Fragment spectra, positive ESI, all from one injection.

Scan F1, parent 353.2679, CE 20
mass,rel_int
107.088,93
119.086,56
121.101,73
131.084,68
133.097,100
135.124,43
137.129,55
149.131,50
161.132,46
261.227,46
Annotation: Composition C21H37O4+; not identified further. A better scan would help confirm this. Some main peaks are unassigned, so the spectrum may be mixed. tR 2.0 min.

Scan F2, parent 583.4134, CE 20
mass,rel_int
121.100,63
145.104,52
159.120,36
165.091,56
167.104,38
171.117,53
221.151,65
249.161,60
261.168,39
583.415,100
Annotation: Ion formula probably C40H55O3+. Some main peaks are unassigned, so the spectrum may be mixed. tR 2.6 min.

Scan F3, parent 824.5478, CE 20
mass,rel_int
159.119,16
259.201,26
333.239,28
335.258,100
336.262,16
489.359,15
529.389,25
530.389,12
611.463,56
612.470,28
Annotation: Not annotated. tR 3.0 min.

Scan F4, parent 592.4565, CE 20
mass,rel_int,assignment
127.038,20,C6H7O3+
127.045,25,
145.054,26,
149.133,24,C11H17+
161.136,23,
180.084,21,
227.174,33,
255.213,56,C19H27+
395.370,100,C29H47+
396.372,25,
Annotation: [M+NH4]+ of C35H58O6; probably Stigmasterol glucoside, CCC(C=CC(C)C1CCC2C3CC=C4CC(OC5OC(CO)C(O)C(O)C5O)CCC4(C)C3CCC12C)C(C)C or a near isomer. Confidence 0.89. tR 3.3 min.
Ranked candidates for C35H58O6 [M+NH4]+: Stigmasterol glucoside, CCC(C=CC(C)C1CCC2C3CC=C4CC(OC5OC(CO)C(O)C(O)C5O)CCC4(C)C3CCC12C)C(C)C: 0.35 | Clerosterol glucoside, C=C(C)C(CC)CCC(C)C1CCC2C3CC=C4CC(OC5OC(CO)C(O)C(O)C5O)CCC4(C)C3CCC12C: 0.17 | CCC(=CCC(C)C1CCC2C3CC=C4CC(OC5OC(CO)C(O)C(O)C5O)CCC4(C)C3CCC12C)C(C)C: 0.04 | something else: 0.44

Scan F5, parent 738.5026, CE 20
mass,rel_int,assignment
304.261,90,
305.259,31,
306.276,100,C20H36NO+
306.294,20,
307.283,19,
335.258,43,C21H35O3+
335.281,8,C18H39O5+
336.273,10,C17H38NO5+
337.274,50,C21H37O3+
338.273,14,
Annotation: Tentatively LNAPE 36:5|LNAPE 18:2/N-18:3, CCC=CCC=CCC=CCCCCCCCC(=O)NCCOP(=O)(O)OCC(O)COC(=O)CCCCCCCC=CCC=CCCCCC or a related isomer (C41H72NO8P, [M+H]+). Class: Glycerophospholipids. Confidence 0.52. tR 3.3 min.
Ranked candidates for C41H72NO8P [M+H]+: LNAPE 36:5|LNAPE 18:2/N-18:3, CCC=CCC=CCC=CCCCCCCCC(=O)NCCOP(=O)(O)OCC(O)COC(=O)CCCCCCCC=CCC=CCCCCC: 0.52 | something else: 0.48

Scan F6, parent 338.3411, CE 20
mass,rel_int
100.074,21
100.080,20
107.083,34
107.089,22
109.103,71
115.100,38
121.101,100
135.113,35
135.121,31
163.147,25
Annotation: Ion formula probably C22H44NO+. Some main peaks are unassigned, so the spectrum may be mixed. tR 3.4 min.

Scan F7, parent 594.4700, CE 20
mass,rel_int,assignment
121.098,11,
127.040,16,C6H7O3+
145.051,22,C6H9O4+
175.151,11,
180.086,9,C6H14NO5+
204.187,13,
215.177,12,C16H23+
397.362,27,
397.384,100,C29H49+
398.386,33,
Annotation: [M+NH4]+ of C35H60O6; probably Daucosterol, CCC(CCC(C)C1CCC2C3CC=C4CC(OC5OC(CO)C(O)C(O)C5O)CCC4(C)C3CCC12C)C(C)C or a near isomer. Class: Steroids and steroid derivatives. Confidence 0.78. tR 3.4 min.
Ranked candidates for C35H60O6 [M+NH4]+: Daucosterol, CCC(CCC(C)C1CCC2C3CC=C4CC(OC5OC(CO)C(O)C(O)C5O)CCC4(C)C3CCC12C)C(C)C: 0.26 | something else: 0.74

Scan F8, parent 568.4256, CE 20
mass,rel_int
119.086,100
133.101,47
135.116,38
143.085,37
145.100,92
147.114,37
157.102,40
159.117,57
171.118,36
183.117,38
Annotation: Small ions: 157.102 C12H13+. tR 3.5 min.

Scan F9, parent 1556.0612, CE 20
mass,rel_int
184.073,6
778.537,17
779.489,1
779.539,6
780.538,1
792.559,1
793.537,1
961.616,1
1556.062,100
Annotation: Composition C88H153N2O16P2+; not identified further. Another ion of the same compound would help confirm this. tR 3.6 min.

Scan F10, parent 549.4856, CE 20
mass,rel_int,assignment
109.100,11,C8H13+
111.118,10,C8H15+
123.120,6,
125.136,2,
185.134,3,C14H17+
221.227,2,C16H29+
239.231,8,
240.237,3,
460.376,2,
549.481,100,C35H65O4+ (precursor)
Annotation: Ion formula probably C35H65O4+. A better scan would help confirm this. Confidence 0.81. tR 3.9 min.

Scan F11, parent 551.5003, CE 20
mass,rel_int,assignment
109.103,7,C8H13+
123.116,7,C9H15+
124.123,7,
137.135,6,
151.142,3,
220.113,7,
221.226,8,C16H29+
237.176,3,
239.237,21,C16H31O+
551.504,100,C35H67O4+ (precursor)
Annotation: Composition C35H67O4+; not identified further. Class: Glycerolipids. A better scan would help confirm this. Confidence 0.96. tR 4.0 min.

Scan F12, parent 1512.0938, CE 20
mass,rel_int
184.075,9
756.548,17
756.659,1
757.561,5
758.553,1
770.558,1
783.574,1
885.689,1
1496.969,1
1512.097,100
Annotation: Composition C84H157N2O16P2+; not identified further. Another ion of the same compound would help confirm this. tR 4.0 min.

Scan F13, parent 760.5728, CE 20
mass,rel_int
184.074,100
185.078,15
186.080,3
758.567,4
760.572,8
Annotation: Likely the lipid PC 34:2 (C42H80NO8P, [M+H]+). What was isolated is the M+2 isotope of that ion. Confidence 0.76. tR 4.2 min.

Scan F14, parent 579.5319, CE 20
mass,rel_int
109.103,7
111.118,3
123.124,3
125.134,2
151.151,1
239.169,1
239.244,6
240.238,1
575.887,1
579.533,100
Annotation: Composition C37H71O4+; not identified further. A better scan would help confirm this. tR 4.3 min.

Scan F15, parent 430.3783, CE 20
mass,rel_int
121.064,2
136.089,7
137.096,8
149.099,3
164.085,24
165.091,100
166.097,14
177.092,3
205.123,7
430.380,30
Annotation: Ion formula probably C29H49O2+. What was isolated is the M+1 isotope of that ion. Confidence 0.79. tR 4.4 min.

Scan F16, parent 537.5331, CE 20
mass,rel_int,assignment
281.274,3,
281.293,24,C18H37N2+
282.278,100,C18H36NO+
283.271,8,C17H35N2O+
283.285,16,
285.288,3,
299.305,19,C18H39N2O+
300.305,9,
Annotation: Tentatively N-[2-(hexadecanoylamino)ethyl]hexadecanamide, CCCCCCCCCCCCCCCC(=O)NCCNC(=O)CCCCCCCCCCCCCCC or a related isomer (C34H68N2O2, [M+H]+). Class: Fatty Acyls. Confidence 0.68. tR 4.7 min.
Ranked candidates for C34H68N2O2 [M+H]+: N-[2-(hexadecanoylamino)ethyl]hexadecanamide, CCCCCCCCCCCCCCCC(=O)NCCNC(=O)CCCCCCCCCCCCCCC: 0.68 | something else: 0.32

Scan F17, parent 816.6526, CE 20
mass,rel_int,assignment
262.255,18,C18H32N+
280.260,24,
298.277,9,C18H36NO2+
618.584,10,C40H76NO3+
636.588,100,C40H78NO4+
637.596,41,C44H77O2+
654.602,86,C40H80NO5+
655.579,10,
655.609,40,
656.609,11,
Annotation: Tentatively the lipid HexCer 40:1;O4 (C46H89NO10, [M+H]+). Confidence 0.66. tR 4.8 min.

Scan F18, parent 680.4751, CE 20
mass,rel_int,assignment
439.200,38,C26H32O4P+
495.264,100,C30H40O4P+
496.269,24,
551.329,34,C34H48O4P+
552.330,23,
607.385,47,C38H56O4P+
608.406,28,
663.452,62,C42H64O4P+
664.445,14,C41H63NO4P+
665.458,13,
Annotation: [M+NH4]+ of C42H63O4P, probably Tris(2,4-di-tert-butylphenyl)phosphate, CC(C)(C)c1ccc(OP(=O)(Oc2ccc(C(C)(C)C)cc2C(C)(C)C)Oc2ccc(C(C)(C)C)cc2C(C)(C)C)c(C(C)(C)C)c1. Class: Organic phosphoric acids and derivatives. Confidence 0.83. tR 5.1 min.
Ranked candidates for C42H63O4P [M+NH4]+: Tris(2,4-di-tert-butylphenyl)phosphate, CC(C)(C)c1ccc(OP(=O)(Oc2ccc(C(C)(C)C)cc2C(C)(C)C)Oc2ccc(C(C)(C)C)cc2C(C)(C)C)c(C(C)(C)C)c1: 0.83 | something else: 0.17

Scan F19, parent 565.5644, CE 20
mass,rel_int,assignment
281.295,17,C18H37N2+
282.259,11,
282.280,100,C18H36NO+
283.283,13,
299.306,9,C18H39N2O+
309.327,20,C20H41N2+
310.310,100,C20H40NO+
311.324,17,
327.336,10,C20H43N2O+
565.560,23,
Annotation: [M+H]+ of C36H72N2O2; probably N-[2-(hexadecanoylamino)ethyl]octadecanamide, CCCCCCCCCCCCCCCCCC(=O)NCCNC(=O)CCCCCCCCCCCCCCC or a near isomer. Confidence 0.72. tR 5.2 min.
Ranked candidates for C36H72N2O2 [M+H]+: N-[2-(hexadecanoylamino)ethyl]octadecanamide, CCCCCCCCCCCCCCCCCC(=O)NCCNC(=O)CCCCCCCCCCCCCCC: 0.72 | something else: 0.28

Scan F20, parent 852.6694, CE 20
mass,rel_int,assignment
175.148,23,C13H19+
351.229,25,C24H31O2+
369.246,55,
370.242,18,C23H32NO3+
387.255,49,C24H35O4+
387.269,21,C28H35O+
395.365,100,C29H47+
405.258,66,C31H33+
406.268,22,
423.263,28,
Annotation: Ion formula probably C53H90NO7+. A better scan would help confirm this. Confidence 0.76. tR 5.4 min.

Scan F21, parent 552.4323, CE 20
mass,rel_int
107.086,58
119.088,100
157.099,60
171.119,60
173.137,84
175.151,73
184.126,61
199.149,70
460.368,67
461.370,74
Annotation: Mass differences fit C3H9NO2 to 461.370. Small ions: 107.086 C8H11+. tR 5.4 min.

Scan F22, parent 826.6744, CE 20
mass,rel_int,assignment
262.253,100,C18H32N+
263.256,20,
628.601,40,C42H78NO2+
629.610,15,C39H81O5+
646.588,11,C45H76NO+
646.616,33,C42H80NO3+
647.619,15,
666.640,8,C42H84NO4+
808.668,38,C48H90NO8+
809.667,21,
Annotation: Tentatively the lipid HexCer 42:2;O3 (C48H91NO9, [M+H]+). Confidence 0.66. tR 5.5 min.

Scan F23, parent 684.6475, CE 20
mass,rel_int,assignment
264.268,24,C18H34N+
282.281,57,C18H36NO+
283.281,11,
648.627,13,C42H82NO3+
649.643,10,
666.638,100,C42H84NO4+
667.630,42,C42H83O5+
667.656,22,
668.650,11,
684.646,24,C42H86NO5+ (precursor)
Annotation: Likely formula C42H85NO5 ([M+H]+, ion C42H86NO5+). Class: Sphingolipids. Confidence 0.87. tR 5.9 min.

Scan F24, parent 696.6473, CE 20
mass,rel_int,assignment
262.254,62,C18H32N+
263.254,10,
280.260,34,C18H34NO+
298.277,13,C18H36NO2+
643.604,9,C43H79O3+
660.622,14,C43H82NO3+
661.635,10,
678.641,100,C43H84NO4+
679.646,51,
696.643,41,C43H86NO5+ (precursor)
Annotation: Likely formula C43H85NO5 ([M+H]+, ion C43H86NO5+). Confidence 0.74. tR 6.0 min.

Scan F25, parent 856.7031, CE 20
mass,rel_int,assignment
184.067,61,
262.258,48,
389.267,100,C24H37O4+
390.273,64,
391.282,41,C24H39O4+
397.368,43,C25H49O3+
397.389,62,
398.380,67,C28H48N+
407.279,90,C24H39O5+
837.693,41,
Annotation: Ion formula probably C53H94NO7+. Confidence 0.58. tR 6.0 min.

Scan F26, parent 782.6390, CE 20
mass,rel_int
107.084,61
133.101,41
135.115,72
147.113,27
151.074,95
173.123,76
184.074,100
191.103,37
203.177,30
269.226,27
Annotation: Not annotated. tR 6.1 min.

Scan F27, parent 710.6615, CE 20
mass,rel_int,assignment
262.253,34,C18H32N+
263.244,9,
280.262,36,C18H34NO+
298.275,16,C18H36NO2+
674.640,23,C44H84NO3+
675.652,10,
692.650,100,C44H86NO4+
693.627,12,
693.661,45,
710.662,62,C44H88NO5+ (precursor)
Annotation: Likely formula C44H87NO5 ([M+H]+, ion C44H88NO5+). Class: Sphingolipids. Confidence 0.97. tR 6.2 min.

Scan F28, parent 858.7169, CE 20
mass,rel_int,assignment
171.108,19,
337.250,30,C24H33O+
391.281,100,C24H39O4+
392.291,31,
397.382,91,C29H49+
398.381,32,C28H48N+
409.289,28,C31H37+
410.293,35,C23H40NO5+
427.306,55,C24H43O6+
686.629,23,C41H84NO6+
Annotation: Ion formula probably C53H96NO7+. Confidence 0.75. tR 6.3 min.

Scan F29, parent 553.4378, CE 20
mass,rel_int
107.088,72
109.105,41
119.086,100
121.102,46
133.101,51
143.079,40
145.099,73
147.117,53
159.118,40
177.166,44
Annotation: Ion formula probably C40H57O+. A better scan would help confirm this. Some main peaks are unassigned, so the spectrum may be mixed. tR 6.5 min.

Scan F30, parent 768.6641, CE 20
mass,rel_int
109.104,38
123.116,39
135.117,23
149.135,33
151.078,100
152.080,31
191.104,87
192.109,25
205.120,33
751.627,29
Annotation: Ion formula probably C53H86NO2+. A better scan would help confirm this. Some main peaks are unassigned, so the spectrum may be mixed. tR 7.2 min.

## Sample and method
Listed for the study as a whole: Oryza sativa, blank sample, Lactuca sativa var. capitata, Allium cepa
Mass spectrometer: Waters Xevo G2 Q-Tof
Sample: growth med: soil (promix and vermiculite); tissue: leaf, stem; organism: Cucumis sativus; cultivar: Kyoshizuku
Data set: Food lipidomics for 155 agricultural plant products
